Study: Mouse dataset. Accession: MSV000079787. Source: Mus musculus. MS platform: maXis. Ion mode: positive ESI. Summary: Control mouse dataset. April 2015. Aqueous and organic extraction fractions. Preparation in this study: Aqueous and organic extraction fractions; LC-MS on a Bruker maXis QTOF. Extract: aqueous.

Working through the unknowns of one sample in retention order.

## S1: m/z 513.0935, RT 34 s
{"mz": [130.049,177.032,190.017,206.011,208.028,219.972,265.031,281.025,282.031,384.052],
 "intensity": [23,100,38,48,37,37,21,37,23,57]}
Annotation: Losses from the precursor: C5H7NO3 to 384.052.

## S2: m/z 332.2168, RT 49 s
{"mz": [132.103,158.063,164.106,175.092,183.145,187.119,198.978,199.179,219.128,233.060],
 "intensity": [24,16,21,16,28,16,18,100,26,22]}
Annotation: Best ion formula, uncertain: C15H30N3O5+.

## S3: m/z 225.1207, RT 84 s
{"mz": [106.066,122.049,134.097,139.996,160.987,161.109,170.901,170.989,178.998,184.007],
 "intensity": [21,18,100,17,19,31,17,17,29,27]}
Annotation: No confident match or formula.

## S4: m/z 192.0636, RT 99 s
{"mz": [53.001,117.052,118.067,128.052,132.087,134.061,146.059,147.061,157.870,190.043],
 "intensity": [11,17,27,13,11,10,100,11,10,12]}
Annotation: Losses from the precursor: CH2O2 to 146.059.

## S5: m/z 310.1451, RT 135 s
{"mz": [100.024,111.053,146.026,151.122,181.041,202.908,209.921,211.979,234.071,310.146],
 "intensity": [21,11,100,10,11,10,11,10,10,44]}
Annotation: Not annotated.

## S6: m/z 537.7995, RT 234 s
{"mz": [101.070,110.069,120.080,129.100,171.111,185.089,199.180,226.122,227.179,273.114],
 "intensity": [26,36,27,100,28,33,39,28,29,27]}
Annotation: By mass alone: 120.080 C8H10N+, 101.070 C4H9N2O+. Commonly read as 120.080 (phenylalanine immonium), though other structures fit.

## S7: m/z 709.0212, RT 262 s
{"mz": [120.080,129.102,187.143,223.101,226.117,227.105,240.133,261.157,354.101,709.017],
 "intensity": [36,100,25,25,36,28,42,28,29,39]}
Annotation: By mass alone: 129.102 C6H13N2O+, 120.080 C8H10N+. Commonly read as 120.080 (phenylalanine immonium), though other structures fit.

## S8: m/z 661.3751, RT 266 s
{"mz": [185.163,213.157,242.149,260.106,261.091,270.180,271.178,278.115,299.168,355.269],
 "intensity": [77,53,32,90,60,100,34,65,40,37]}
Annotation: Unknown.

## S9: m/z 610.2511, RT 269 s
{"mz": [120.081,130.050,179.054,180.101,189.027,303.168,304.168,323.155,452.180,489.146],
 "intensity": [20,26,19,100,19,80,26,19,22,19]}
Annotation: By mass alone: 130.050 C5H8NO3+, 120.081 C8H10N+. Commonly read as 120.081 (phenylalanine immonium), though other structures fit.

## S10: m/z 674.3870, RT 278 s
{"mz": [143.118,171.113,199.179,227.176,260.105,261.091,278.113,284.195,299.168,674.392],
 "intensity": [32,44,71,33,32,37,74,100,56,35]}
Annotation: By mass alone: 143.118 C7H15N2O+.

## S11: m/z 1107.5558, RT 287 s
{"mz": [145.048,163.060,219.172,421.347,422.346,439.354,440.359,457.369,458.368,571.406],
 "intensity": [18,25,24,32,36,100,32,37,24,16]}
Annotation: Tentatively Soyasaponin A2, CC1(C)CC2C3=CCC4C5(C)CCC(OC6OC(C(=O)O)C(O)C(O)C6OC6OC(CO)C(O)C(O)C6O)C(C)(CO)C5CCC4(C)C3(C)CCC2(C)C(OC2OCC(O)C(OC3OC(CO)C(O)C(O)C3O)C2O)C1O or a related isomer (C53H86O24, [M+H]+). (p = 0.53).
Ranked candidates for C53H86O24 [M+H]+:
- Soyasaponin A2, CC1(C)CC2C3=CCC4C5(C)CCC(OC6OC(C(=O)O)C(O)C(O)C6OC6OC(CO)C(O)C(O)C6O)C(C)(CO)C5CCC4(C)C3(C)CCC2(C)C(OC2OCC(O)C(OC3OC(CO)C(O)C(O)C3O)C2O)C1O: 53%
- CC1(C)CC2C3=CCC4C5(C)CCC(OC6OC(C(=O)O)C(O)C(O)C6OC6OC(CO)C(O)C(O)C6O)C(C)(CO)C5CCC4(C)C3(C)CCC2(C)C(OC2OCC(O)C(O)C2OC2OC(CO)C(O)C(O)C2O)C1O: 7%
- CC1(C)CC2C3=CCC4C5(C)CCC(OC6OC(C(=O)O)C(O)C(O)C6OC6OC(CO)C(O)C(O)C6OC6OC(CO)C(O)C(O)C6O)C(C)(CO)C5CCC4(C)C3(C)CCC2(C)C(OC2OCC(O)C(O)C2O)C1O: 6%
- something else: 34%
Peaks:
- 145.048 C6H9O4+
- 163.060 C6H11O5+
- 421.347 C30H45O+
- 439.354 C30H47O2+
- 457.369 C30H49O3+

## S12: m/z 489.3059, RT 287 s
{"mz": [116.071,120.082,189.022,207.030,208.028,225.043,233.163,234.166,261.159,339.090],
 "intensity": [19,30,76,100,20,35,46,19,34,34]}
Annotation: Best ion formula, uncertain: C26H41N4O5+. This scan alone may not settle the call. (p = 0.73).
Peaks:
- 116.071 C5H10NO2+
- 233.163 C14H21N2O+
- 261.159 C15H21N2O2+

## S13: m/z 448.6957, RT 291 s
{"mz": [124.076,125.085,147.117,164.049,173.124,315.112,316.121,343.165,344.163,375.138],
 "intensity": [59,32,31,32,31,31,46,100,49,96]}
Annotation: By mass alone: 147.117 C11H15+, 124.076 C7H10NO+.

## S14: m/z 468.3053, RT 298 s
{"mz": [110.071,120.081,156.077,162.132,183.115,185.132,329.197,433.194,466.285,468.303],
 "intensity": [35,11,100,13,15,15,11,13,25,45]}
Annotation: By mass alone: 120.081 C8H10N+.

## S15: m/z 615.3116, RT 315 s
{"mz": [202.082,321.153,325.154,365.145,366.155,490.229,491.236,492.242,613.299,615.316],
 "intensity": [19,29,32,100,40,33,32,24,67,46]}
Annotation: Tentatively Urobilinogen, CCC1=C(C)C(Cc2[nH]c(Cc3[nH]c(CC4NC(=O)C(C)=C4CC)c(C)c3CCC(=O)O)c(CCC(=O)O)c2C)NC1=O (C33H44N4O6, [M+Na]+). (p = 0.58).
Ranked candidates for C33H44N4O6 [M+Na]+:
- Urobilinogen, CCC1=C(C)C(Cc2[nH]c(Cc3[nH]c(CC4NC(=O)C(C)=C4CC)c(C)c3CCC(=O)O)c(CCC(=O)O)c2C)NC1=O: 58%
- CCC1=C(C)C(Cc2[nH]c(Cc3[nH]c(CC4NC(=O)C(CC)=C4C)c(C)c3CCC(=O)O)c(CCC(=O)O)c2C)NC1=O: 5%
- something else: 37%
Peaks:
- 202.082 C7H12N3O4+
- 321.153 C13H22N4NaO4+
- 490.229 C26H33N3NaO5+
- 491.236 C26H34N3NaO5+•
- 492.242 C32H32N2O3+•
- 615.316 C33H44N4NaO6+ precursor

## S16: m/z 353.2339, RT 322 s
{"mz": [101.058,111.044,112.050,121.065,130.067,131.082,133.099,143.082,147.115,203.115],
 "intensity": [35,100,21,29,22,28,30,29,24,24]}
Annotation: The ion is C20H33O5+. This scan alone may not settle the call. Some main peaks are unassigned, so the spectrum may be mixed.

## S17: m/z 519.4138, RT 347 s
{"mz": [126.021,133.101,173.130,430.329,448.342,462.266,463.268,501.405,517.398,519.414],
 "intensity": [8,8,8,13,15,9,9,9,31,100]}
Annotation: Losses from the precursor: H2O to 501.405. Ranked ion formulas (unconfirmed): C31H55N2O4+ 0.88. Top candidate: [M+H]+ of C31H54N2O4. If C31H55N2O4+: fragment formulas: 501.405 C31H53N2O3+, 448.342 C27H46NO4+, 430.329 C27H44NO3+, 133.101 C10H13+.

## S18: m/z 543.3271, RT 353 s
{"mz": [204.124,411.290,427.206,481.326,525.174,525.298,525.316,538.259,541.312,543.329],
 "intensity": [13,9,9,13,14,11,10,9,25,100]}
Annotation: Best ion formula, uncertain: C30H48NaO7+.

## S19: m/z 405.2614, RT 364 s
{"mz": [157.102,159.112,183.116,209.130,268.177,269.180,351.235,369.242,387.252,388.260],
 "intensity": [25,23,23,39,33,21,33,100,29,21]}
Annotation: Losses from the precursor: H2O to 387.252, 2 H2O to 369.242.

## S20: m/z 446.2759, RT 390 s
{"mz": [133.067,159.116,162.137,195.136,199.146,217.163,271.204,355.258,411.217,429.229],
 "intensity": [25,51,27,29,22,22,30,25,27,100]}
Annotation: By mass alone: 159.116 C12H15+.

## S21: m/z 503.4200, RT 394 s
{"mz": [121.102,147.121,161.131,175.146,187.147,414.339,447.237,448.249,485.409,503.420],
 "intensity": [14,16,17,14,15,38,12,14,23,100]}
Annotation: Losses from the precursor: H2O to 485.409.

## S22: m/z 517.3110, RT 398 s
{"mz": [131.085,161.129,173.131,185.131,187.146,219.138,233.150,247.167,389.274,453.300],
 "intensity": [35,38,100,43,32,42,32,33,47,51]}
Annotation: Best ion formula, uncertain: C30H45O7+. This scan alone may not settle the call.

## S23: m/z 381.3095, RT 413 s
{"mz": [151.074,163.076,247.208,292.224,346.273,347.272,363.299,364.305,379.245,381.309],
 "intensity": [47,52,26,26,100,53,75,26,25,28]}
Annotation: Best ion formula, uncertain: C22H41N2O3+. The call may need more than this one scan.

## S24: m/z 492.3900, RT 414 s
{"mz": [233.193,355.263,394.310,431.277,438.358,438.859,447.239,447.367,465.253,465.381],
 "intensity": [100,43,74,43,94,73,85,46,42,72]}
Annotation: Losses from the precursor: HCN to 465.381, CH3NO to 447.367, 3 H2O to 438.358.

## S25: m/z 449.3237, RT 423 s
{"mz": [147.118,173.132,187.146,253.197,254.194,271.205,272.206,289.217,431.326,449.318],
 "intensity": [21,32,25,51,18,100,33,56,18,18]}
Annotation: Best ion formula, uncertain: C27H45O5+. Some main peaks are unassigned, so the spectrum may be mixed.

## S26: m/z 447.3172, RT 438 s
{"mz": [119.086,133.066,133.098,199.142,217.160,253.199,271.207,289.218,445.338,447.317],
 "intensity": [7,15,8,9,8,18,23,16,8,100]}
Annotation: Not annotated.

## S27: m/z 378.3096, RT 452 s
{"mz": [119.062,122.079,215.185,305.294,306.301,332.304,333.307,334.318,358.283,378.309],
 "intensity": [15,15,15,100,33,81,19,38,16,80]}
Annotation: Ion C22H40N3O2+, likely [M+H]+ of C22H39N3O2; structure open. This scan alone may not settle the call. (p = 0.90).
Ranked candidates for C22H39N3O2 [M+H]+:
- CCCCCCCCCCCCCCCC1NC(C(=O)O)Cc2[nH]cnc21 (in silico): 17%
- something else: 83%
Peaks:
- 305.294 C20H37N2+ (C2H3NO2 lost)
- 332.304 C21H38N3+ (CH2O2 lost)
- 378.309 C22H40N3O2+ precursor

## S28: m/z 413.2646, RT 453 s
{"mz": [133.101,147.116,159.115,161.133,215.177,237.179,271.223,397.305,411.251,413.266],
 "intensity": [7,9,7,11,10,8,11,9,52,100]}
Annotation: Best ion formula, uncertain: C24H38NaO4+.

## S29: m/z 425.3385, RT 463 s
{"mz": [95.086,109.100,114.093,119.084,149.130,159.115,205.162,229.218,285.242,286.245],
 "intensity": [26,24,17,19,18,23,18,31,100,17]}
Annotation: Best ion formula, uncertain: C29H45O2+. This scan alone may not settle the call. Some main peaks are unassigned, so the spectrum may be mixed.

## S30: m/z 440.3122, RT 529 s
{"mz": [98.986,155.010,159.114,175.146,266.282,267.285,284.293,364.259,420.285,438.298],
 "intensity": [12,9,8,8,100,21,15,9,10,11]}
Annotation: Best ion formula, uncertain: C21H47NO6P+. (p = 0.54).
Peaks:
- 155.010 C3H8O5P+
- 266.282 C18H36N+
- 284.293 C18H38NO+
- 364.259 C18H39NO4P+ (C3H8O2 lost)
